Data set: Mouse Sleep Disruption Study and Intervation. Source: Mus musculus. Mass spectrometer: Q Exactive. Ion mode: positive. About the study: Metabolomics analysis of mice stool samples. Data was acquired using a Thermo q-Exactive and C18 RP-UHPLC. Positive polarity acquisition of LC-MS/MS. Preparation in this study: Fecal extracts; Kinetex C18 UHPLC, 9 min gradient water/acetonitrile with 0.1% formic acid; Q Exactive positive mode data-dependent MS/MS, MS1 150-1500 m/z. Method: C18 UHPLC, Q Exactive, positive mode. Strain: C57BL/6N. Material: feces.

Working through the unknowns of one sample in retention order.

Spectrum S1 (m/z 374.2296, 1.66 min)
70.0654 10 "C4H8N+" / 72.0811 10 "C4H10N+" / 84.0445 4 / 84.0809 14 "C5H10N+" / 86.0965 100 "C5H12N+" / 87.0998 5 / 102.0549 2 / 110.0712 4 / 116.0708 3 / 129.1022 16 "C6H13N2O+" / 130.0498 2 / 143.1180 3 / 147.1129 3 / 148.0605 9 "C5H10NO4+" / 171.1126 3 / 173.1286 3 / 199.1804 34 "C11H23N2O+" / 200.1839 5 / 201.1234 2 / 227.1755 15 "C12H23N2O2+" / 228.1795 2 / 261.1440 6 "C11H21N2O5+"
-> Tentatively Ile-Ile-Glu, CCC(C)C(N)C(=O)NC(C(=O)NC(CCC(=O)O)C(=O)O)C(C)CC or a related isomer (C17H31N3O6, [M+H]+).
Candidates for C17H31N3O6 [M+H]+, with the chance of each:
Ile-Ile-Glu, CCC(C)C(N)C(=O)NC(C(=O)NC(CCC(=O)O)C(=O)O)C(C)CC, p=16%
Leu-Leu-Glu, CC(C)CC(N)C(=O)NC(CC(C)C)C(=O)NC(CCC(=O)O)C(=O)O, p=10%
Ile-Leu-Glu, CCC(C)C(N)C(=O)NC(CC(C)C)C(=O)NC(CCC(=O)O)C(=O)O, p=7%
Leu-Ile-Glu, CCC(C)C(NC(=O)C(N)CC(C)C)C(=O)NC(CCC(=O)O)C(=O)O, p=5%
something else, p=62%

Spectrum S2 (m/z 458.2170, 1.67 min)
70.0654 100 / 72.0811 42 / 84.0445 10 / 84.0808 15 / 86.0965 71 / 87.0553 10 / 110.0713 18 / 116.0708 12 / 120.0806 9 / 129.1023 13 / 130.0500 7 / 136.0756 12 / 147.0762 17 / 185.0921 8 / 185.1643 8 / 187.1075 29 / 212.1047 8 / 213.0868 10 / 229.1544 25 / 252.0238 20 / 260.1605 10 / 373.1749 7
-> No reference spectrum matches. No confident formula. By mass alone: 147.0762 C5H11N2O3+, 130.0500 C5H8NO3+, 116.0708 C5H10NO2+, 87.0553 C3H7N2O+, 86.0965 C5H12N+, 84.0808 C5H10N+, 84.0445 C4H6NO+, 72.0811 C4H10N+, 70.0654 C4H8N+. Often a marker: 86.0965 (leucine or isoleucine immonium), 70.0654 (proline immonium); isomers are possible.

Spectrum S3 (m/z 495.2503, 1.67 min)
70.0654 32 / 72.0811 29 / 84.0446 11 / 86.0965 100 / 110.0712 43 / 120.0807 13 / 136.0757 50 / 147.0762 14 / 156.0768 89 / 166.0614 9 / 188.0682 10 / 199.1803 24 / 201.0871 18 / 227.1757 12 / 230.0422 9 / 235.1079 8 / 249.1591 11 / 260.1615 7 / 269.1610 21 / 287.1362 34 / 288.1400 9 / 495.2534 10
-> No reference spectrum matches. No confident formula. By mass alone: 147.0762 C5H11N2O3+, 86.0965 C5H12N+, 84.0446 C4H6NO+, 72.0811 C4H10N+, 70.0654 C4H8N+. Often a marker: 86.0965 (leucine or isoleucine immonium), 70.0654 (proline immonium); isomers are possible.

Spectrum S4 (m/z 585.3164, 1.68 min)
70.0654 100 "C4H8N+" / 72.0810 33 "C4H10N+" / 86.0965 44 "C5H12N+" / 98.0601 38 "C5H8NO+" / 110.0712 94 "C5H8N3+" / 136.0756 26 "C8H10NO+" / 155.1180 31 "C8H15N2O+" / 182.0811 22 "C9H12NO3+" / 187.1076 28 "C8H15N2O3+" / 194.1172 42 "C11H16NO2+" / 203.1212 31 / 212.1277 36 "C11H18NO3+" / 213.1232 72 "C10H17N2O3+" / 223.1558 31 "C11H19N4O+" / 230.1385 64 "C11H20NO4+" / 251.1500 34 / 261.1598 27 "C15H21N2O2+" / 291.1698 44 "C16H23N2O3+" / 309.1800 64 "C16H25N2O4+" / 310.1757 50 "C15H24N3O4+" / 531.2814 26 "C27H39N4O7+ loss of 3 H2O" / 549.2899 22 "C27H41N4O8+ loss of 2 H2O"
-> Best ion formula, uncertain: C27H45N4O10+. This scan alone may not settle the call.

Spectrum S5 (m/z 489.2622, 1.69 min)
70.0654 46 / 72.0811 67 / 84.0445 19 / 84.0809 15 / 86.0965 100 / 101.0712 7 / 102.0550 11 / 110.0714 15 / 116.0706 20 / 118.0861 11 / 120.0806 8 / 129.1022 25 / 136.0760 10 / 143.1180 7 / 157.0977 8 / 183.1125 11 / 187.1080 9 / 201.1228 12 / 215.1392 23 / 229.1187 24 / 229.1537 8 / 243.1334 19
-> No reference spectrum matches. Ranked ion formulas (unconfirmed): C23H41N2O7S+ (score 0.10, explains 96%). By mass alone: 143.1180 C7H15N2O+, 136.0760 C8H10NO+, 118.0861 C5H12NO2+, 116.0706 C5H10NO2+, 102.0550 C4H8NO2+, 101.0712 C4H9N2O+, 86.0965 C5H12N+, 84.0809 C5H10N+, 84.0445 C4H6NO+, 72.0811 C4H10N+, 70.0654 C4H8N+. Often a marker: 86.0965 (leucine or isoleucine immonium), 84.0445 (glutamate or glutamine fragment), 70.0654 (proline immonium); isomers are possible.

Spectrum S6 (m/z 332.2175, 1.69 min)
56.0500 2 / 70.0654 8 "C4H8N+" / 72.0810 16 "C4H10N+" / 74.0603 7 "C3H8NO+" / 84.0445 5 "C4H6NO+" / 84.0810 2 / 86.0965 13 "C5H12N+" / 101.0710 14 "C4H9N2O+" / 110.0713 2 / 116.0707 2 / 120.0808 3 / 128.1070 6 "C7H14NO+" / 129.1021 6 "C6H13N2O+" / 132.1018 4 / 149.0598 4 "C9H9O2+" / 173.1285 100 "C8H17N2O2+" / 174.1321 8 / 201.1233 30 "C9H17N2O3+" / 202.1267 4
-> C15H30N3O5+; most likely C15H29N3O5 as [M+H]+. No structure assigned.
Candidates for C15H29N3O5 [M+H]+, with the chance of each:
Thr-Val-Leu, CC(C)CC(NC(=O)C(NC(=O)C(N)C(C)O)C(C)C)C(=O)O, p=21%
Thr-Val-Ile, CCC(C)C(NC(=O)C(NC(=O)C(N)C(C)O)C(C)C)C(=O)O, p=9%
something else, p=70%

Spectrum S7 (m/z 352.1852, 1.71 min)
56.0499 5 "C3H6N+" / 60.0448 5 "C2H6NO+" / 70.0654 26 "C4H8N+" / 72.0810 17 "C4H10N+" / 75.0555 6 "C2H7N2O+" / 84.0444 8 "C4H6NO+" / 84.0809 12 "C5H10N+" / 86.0965 100 "C5H12N+" / 87.0998 6 / 104.0528 6 / 110.0712 10 "C5H8N3+" / 120.0808 7 / 129.1022 8 "C6H13N2O+" / 136.0757 27 "C8H10NO+" / 143.1179 40 "C7H15N2O+" / 159.1129 6 "C7H15N2O2+" / 165.0546 12 "C9H9O3+" / 171.1128 15 "C8H15N2O2+" / 173.1286 9 "C8H17N2O2+" / 182.0811 22 "C9H12NO3+" / 239.1024 9 "C11H15N2O4+" / 352.1853 5 "precursor"
-> Tentatively Gly-Ile-Tyr, CCC(C)C(NC(=O)CN)C(=O)NC(Cc1ccc(O)cc1)C(=O)O or a related isomer (C17H25N3O5, [M+H]+).
Candidates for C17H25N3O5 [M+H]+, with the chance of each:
Gly-Leu-Tyr, CC(C)CC(NC(=O)CN)C(=O)NC(Cc1ccc(O)cc1)C(=O)O, p=7%
Gly-Ile-Tyr, CCC(C)C(NC(=O)CN)C(=O)NC(Cc1ccc(O)cc1)C(=O)O, p=6%
Ile-Gly-Tyr, CCC(C)C(N)C(=O)NCC(=O)NC(Cc1ccc(O)cc1)C(=O)O, p=6%
Leu-Gly-Tyr, CC(C)CC(N)C(=O)NCC(=O)NC(Cc1ccc(O)cc1)C(=O)O, p=5%
something else, p=76%

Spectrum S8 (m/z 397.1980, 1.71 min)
70.0655 45 "C4H8N+" / 72.0811 37 "C4H10N+" / 74.0602 10 "C3H8NO+" / 84.0445 11 "C4H6NO+" / 84.0810 17 "C5H10N+" / 86.0965 54 "C5H12N+" / 110.0713 18 / 116.0706 9 "C5H10NO2+" / 120.0807 32 / 136.0757 18 "C8H10NO+" / 150.0914 42 "C9H12NO+" / 152.1073 9 "C9H14NO+" / 177.0549 9 "C10H9O3+" / 186.1123 33 "C9H16NO3+" / 187.1440 50 "C9H19N2O2+" / 198.0913 16 "C13H12NO+" / 215.1396 11 "C10H19N2O3+" / 229.1546 16 "C11H21N2O3+" / 234.1122 12 "C13H16NO3+" / 343.1652 100 "C19H23N2O4+ loss of 3 H2O" / 344.1689 26 / 379.1878 9 "C19H27N2O6+ loss of H2O"
-> C19H29N2O7+; most likely C19H28N2O7 as [M+H]+. No structure assigned. This scan alone may not settle the call.

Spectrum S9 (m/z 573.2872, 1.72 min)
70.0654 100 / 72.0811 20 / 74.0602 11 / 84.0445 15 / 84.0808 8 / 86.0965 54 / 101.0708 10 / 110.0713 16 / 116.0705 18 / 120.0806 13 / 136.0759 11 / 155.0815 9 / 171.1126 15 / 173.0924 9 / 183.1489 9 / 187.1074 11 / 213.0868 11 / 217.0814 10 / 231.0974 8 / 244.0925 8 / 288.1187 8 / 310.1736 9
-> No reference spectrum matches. No confident formula. By mass alone: 136.0759 C8H10NO+, 116.0705 C5H10NO2+, 101.0708 C4H9N2O+, 86.0965 C5H12N+, 84.0808 C5H10N+, 84.0445 C4H6NO+, 74.0602 C3H8NO+, 72.0811 C4H10N+, 70.0654 C4H8N+. Often a marker: 86.0965 (leucine or isoleucine immonium), 84.0445 (glutamate or glutamine fragment), 70.0654 (proline immonium); isomers are possible.

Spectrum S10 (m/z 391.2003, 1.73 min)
70.0654 100 "C4H8N+" / 71.0858 11 "C5H11+" / 72.0810 30 "C4H10N+" / 74.0603 7 "C3H8NO+" / 84.0445 14 "C4H6NO+" / 84.0809 13 "C5H10N+" / 86.0965 48 "C5H12N+" / 102.0549 9 "C4H8NO2+" / 110.0713 12 "C5H8N3+" / 116.0705 17 "C5H10NO2+" / 120.0807 38 / 130.0500 11 "C5H8NO3+" / 136.0757 10 "C8H10NO+" / 147.0763 25 "C5H11N2O3+" / 149.0233 64 "C8H5O3+" / 159.0917 8 "C10H11N2+" / 188.0706 14 "C11H10NO2+" / 217.1344 12 "C13H17N2O+" / 226.1186 8 "C10H16N3O3+" / 244.1291 37 "C10H18N3O4+" / 245.1335 10 / 391.1968 8 "precursor"
-> Tentatively Gln-Leu-Met, CSCCC(NC(=O)C(CC(C)C)NC(=O)C(N)CCC(N)=O)C(=O)O or a related isomer (C16H30N4O5S, [M+H]+). Class: Polypeptides. This scan alone may not settle the call.
Candidates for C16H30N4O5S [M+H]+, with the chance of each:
Gln-Leu-Met, CSCCC(NC(=O)C(CC(C)C)NC(=O)C(N)CCC(N)=O)C(=O)O, p=15%
Gln-Ile-Met, CCC(C)C(NC(=O)C(N)CCC(N)=O)C(=O)NC(CCSC)C(=O)O, p=11%
something else, p=74%

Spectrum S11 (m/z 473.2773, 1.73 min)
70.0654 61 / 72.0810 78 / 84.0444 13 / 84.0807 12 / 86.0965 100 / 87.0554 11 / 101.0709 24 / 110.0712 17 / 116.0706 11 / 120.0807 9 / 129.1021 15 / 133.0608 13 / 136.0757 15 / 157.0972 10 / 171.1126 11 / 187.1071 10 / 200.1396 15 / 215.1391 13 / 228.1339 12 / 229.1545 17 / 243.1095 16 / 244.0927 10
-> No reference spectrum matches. No confident formula. By mass alone: 136.0757 C8H10NO+, 116.0706 C5H10NO2+, 101.0709 C4H9N2O+, 87.0554 C3H7N2O+, 86.0965 C5H12N+, 84.0807 C5H10N+, 84.0444 C4H6NO+, 72.0810 C4H10N+, 70.0654 C4H8N+. Often a marker: 136.0757 (tyrosine immonium), 86.0965 (leucine or isoleucine immonium), 70.0654 (proline immonium); isomers are possible.

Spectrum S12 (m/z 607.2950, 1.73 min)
70.0655 100 "C4H8N+" / 72.0810 34 "C4H10N+" / 74.0602 17 "C3H8NO+" / 84.0444 15 "C4H6NO+" / 84.0809 17 "C5H10N+" / 86.0965 53 "C5H12N+" / 97.0284 11 "C5H5O2+" / 102.0548 12 "C4H8NO2+" / 104.0529 16 / 110.0712 15 "C5H8N3+" / 116.0706 18 "C5H10NO2+" / 120.0807 19 / 129.1019 15 "C6H13N2O+" / 136.0754 50 "C8H10NO+" / 147.0760 13 "C5H11N2O3+" / 183.1488 24 "C10H19N2O+" / 211.1443 16 "C11H19N2O2+" / 316.1855 17 / 386.1690 14 "C18H25N3NaO5+" / 445.2425 19 "C21H34N4NaO5+" / 487.2481 12 / 607.2958 27 "precursor"
-> Best ion formula, uncertain: C27H44N4NaO10+. This ion alone may not settle the call.

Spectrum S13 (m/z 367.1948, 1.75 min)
70.0654 25 "C4H8N+" / 72.0810 24 "C4H10N+" / 84.0445 9 "C4H6NO+" / 84.0808 18 "C5H10N+" / 86.0965 87 "C5H12N+" / 110.0713 9 "C5H8N3+" / 116.0704 7 "C5H10NO2+" / 120.0807 24 / 129.1021 14 "C6H13N2O+" / 130.0862 8 "C6H12NO2+" / 136.0756 16 "C8H10NO+" / 155.0426 34 "C4H8N2NaO3+" / 157.1336 21 "C8H17N2O+" / 173.1285 12 "C8H17N2O2+" / 179.1175 6 "C10H15N2O+" / 185.1280 8 "C9H17N2O2+" / 208.1051 6 "C8H15N3NaO2+" / 233.1647 7 "C14H21N2O+" / 254.1108 44 "C9H17N3NaO4+" / 268.1264 40 "C10H19N3NaO4+ loss of C5H9NO" / 350.2080 9 / 367.1952 100 "precursor"
-> C15H28N4NaO5+; most likely C15H28N4O5 as [M+Na]+. No structure assigned.

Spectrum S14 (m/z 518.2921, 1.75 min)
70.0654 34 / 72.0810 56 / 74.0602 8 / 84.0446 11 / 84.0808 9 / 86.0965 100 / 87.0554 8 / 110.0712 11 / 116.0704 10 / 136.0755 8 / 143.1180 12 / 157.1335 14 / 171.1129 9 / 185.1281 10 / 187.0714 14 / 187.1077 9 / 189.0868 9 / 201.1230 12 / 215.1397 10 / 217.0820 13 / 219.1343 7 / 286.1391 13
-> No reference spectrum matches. No confident formula. By mass alone: 143.1180 C7H15N2O+, 116.0704 C5H10NO2+, 87.0554 C3H7N2O+, 86.0965 C5H12N+, 84.0808 C5H10N+, 84.0446 C4H6NO+, 74.0602 C3H8NO+, 72.0810 C4H10N+, 70.0654 C4H8N+. Often a marker: 86.0965 (leucine or isoleucine immonium), 70.0654 (proline immonium); isomers are possible.

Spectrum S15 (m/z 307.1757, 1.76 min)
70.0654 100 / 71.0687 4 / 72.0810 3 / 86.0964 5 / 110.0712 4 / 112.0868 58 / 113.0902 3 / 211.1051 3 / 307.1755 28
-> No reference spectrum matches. Ranked ion formulas (unconfirmed): C15H23N4O3+ (score 0.62, explains 78%). Top candidate: [M+H]+ of C15H22N4O3. If C15H23N4O3+: main product ions: 112.0868 C5H10N3+, 86.0964 C5H12N+, 70.0654 C4H8N+.

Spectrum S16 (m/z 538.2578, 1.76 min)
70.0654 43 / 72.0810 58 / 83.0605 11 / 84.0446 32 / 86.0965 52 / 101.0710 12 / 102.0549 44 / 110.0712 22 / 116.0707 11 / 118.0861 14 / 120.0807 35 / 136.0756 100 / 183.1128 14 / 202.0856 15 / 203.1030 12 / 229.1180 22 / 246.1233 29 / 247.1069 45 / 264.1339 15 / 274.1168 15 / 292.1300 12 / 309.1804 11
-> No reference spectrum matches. No confident formula. By mass alone: 118.0861 C5H12NO2+, 116.0707 C5H10NO2+, 102.0549 C4H8NO2+, 101.0710 C4H9N2O+, 86.0965 C5H12N+, 84.0446 C4H6NO+, 83.0605 C4H7N2+, 72.0810 C4H10N+, 70.0654 C4H8N+. Often a marker: 86.0965 (leucine or isoleucine immonium), 84.0446 (glutamate or glutamine fragment), 70.0654 (proline immonium); isomers are possible.

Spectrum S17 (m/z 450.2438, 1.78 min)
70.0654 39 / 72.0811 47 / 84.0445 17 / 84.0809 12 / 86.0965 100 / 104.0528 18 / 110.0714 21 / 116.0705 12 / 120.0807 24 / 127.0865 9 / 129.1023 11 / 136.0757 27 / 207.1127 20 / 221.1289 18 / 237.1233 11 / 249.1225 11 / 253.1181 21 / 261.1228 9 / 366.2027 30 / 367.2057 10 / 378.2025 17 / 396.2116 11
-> C22H33N4O6+; most likely C22H32N4O6 as [M+H]+. No structure assigned. What was isolated is the M+1 isotope of that ion.

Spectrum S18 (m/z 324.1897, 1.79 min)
56.0500 4 "C3H6N+" / 60.0448 4 "C2H6NO+" / 69.0702 4 "C5H9+" / 70.0654 49 "C4H8N+" / 72.0810 13 "C4H10N+" / 84.0445 8 "C4H6NO+" / 84.0808 12 "C5H10N+" / 86.0965 36 "C5H12N+" / 110.0712 8 "C5H8N3+" / 116.0705 5 "C5H10NO2+" / 120.0806 8 / 129.1019 8 "C6H13N2O+" / 130.0863 8 "C6H12NO2+" / 136.0755 5 "C8H10NO+" / 140.0684 5 "C5H11NNaO2+" / 147.1125 5 "C6H15N2O2+" / 154.0835 9 "C6H13NNaO2+" / 173.1284 8 "C8H17N2O2+" / 211.1053 33 "C8H16N2NaO3+" / 225.1210 32 "C9H18N2NaO3+ loss of C5H9NO" / 307.1647 4 / 324.1889 100 "precursor"
-> C14H27N3NaO4+; most likely C14H27N3O4 as [M+Na]+. No structure assigned.

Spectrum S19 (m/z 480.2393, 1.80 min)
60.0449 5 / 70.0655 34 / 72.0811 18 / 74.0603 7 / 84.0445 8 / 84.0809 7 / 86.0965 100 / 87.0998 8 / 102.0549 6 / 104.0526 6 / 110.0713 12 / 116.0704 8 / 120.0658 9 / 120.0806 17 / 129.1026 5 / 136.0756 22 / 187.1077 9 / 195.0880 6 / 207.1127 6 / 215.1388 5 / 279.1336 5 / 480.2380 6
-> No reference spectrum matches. No confident formula. By mass alone: 129.1026 C6H13N2O+, 116.0704 C5H10NO2+, 102.0549 C4H8NO2+, 86.0965 C5H12N+, 84.0809 C5H10N+, 84.0445 C4H6NO+, 74.0603 C3H8NO+, 72.0811 C4H10N+, 70.0655 C4H8N+, 60.0449 C2H6NO+. Often a marker: 86.0965 (leucine or isoleucine immonium), 70.0655 (proline immonium); isomers are possible.

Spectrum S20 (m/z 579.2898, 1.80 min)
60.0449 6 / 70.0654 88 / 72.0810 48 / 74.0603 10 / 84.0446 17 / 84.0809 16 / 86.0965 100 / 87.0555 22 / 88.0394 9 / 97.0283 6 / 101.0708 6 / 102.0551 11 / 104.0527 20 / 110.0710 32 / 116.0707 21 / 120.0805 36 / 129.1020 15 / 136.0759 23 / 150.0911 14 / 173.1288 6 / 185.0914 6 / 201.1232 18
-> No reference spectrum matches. Ranked ion formulas (unconfirmed): C29H43N2O10+ (score 0.10, explains 89%). By mass alone: 136.0759 C8H10NO+, 116.0707 C5H10NO2+, 110.0710 C5H8N3+, 102.0551 C4H8NO2+, 101.0708 C4H9N2O+, 88.0394 C3H6NO2+, 87.0555 C3H7N2O+, 86.0965 C5H12N+, 84.0809 C5H10N+, 84.0446 C4H6NO+, 74.0603 C3H8NO+, 72.0810 C4H10N+, 70.0654 C4H8N+, 60.0449 C2H6NO+. Often a marker: 136.0759 (tyrosine immonium), 110.0710 (histidine immonium), 86.0965 (leucine or isoleucine immonium); isomers are possible.

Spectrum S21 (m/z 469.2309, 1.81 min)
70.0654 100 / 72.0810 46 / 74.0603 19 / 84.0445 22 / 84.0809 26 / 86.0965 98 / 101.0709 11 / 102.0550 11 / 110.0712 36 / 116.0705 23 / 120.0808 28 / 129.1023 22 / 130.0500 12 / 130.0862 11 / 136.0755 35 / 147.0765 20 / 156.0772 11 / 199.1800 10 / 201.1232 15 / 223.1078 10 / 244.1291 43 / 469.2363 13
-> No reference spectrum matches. No confident formula. By mass alone: 147.0765 C5H11N2O3+, 130.0500 C5H8NO3+, 116.0705 C5H10NO2+, 102.0550 C4H8NO2+, 101.0709 C4H9N2O+, 86.0965 C5H12N+, 84.0809 C5H10N+, 84.0445 C4H6NO+, 74.0603 C3H8NO+, 72.0810 C4H10N+, 70.0654 C4H8N+. Often a marker: 86.0965 (leucine or isoleucine immonium), 84.0809 (lysine or pipecolate immonium), 84.0445 (glutamate or glutamine fragment); isomers are possible.

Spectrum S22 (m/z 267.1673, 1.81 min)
69.0701 3 "C5H9+" / 70.0654 6 "C4H8N+" / 72.0811 11 "C4H10N+" / 74.0603 3 "C3H8NO+" / 84.0445 4 "C4H6NO+" / 84.0808 8 "C5H10N+" / 86.0965 16 "C5H12N+" / 90.0549 8 "C3H8NO2+" / 110.0713 8 / 116.0704 2 "C5H10NO2+" / 120.0808 20 / 129.1021 3 "C6H13N2O+" / 130.0862 3 "C6H12NO2+" / 136.0619 3 / 137.0596 12 "C8H9O2+" / 144.0808 2 "C10H10N+" / 154.0838 32 "C6H13NNaO2+" / 156.0767 3 / 179.0699 4 / 249.1094 3 / 250.1080 3 / 267.1674 100 "precursor"
-> Tentatively Leucylleucine, CC(C)CC(N)C(=O)NC(CC(C)C)C(=O)O or a related isomer (C12H24N2O3, [M+Na]+). Class: Carboxylic acids and derivatives.
Candidates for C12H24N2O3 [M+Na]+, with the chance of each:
Isoleucylisoleucine, CCC(C)C(N)C(=O)NC(C(=O)O)C(C)CC, p=6%
H-Ile-Leu-OH, CCC(C)C(N)C(=O)NC(CC(C)C)C(=O)O, p=4%
Leucylleucine, CC(C)CC(N)C(=O)NC(CC(C)C)C(=O)O, p=4%
something else, p=86%
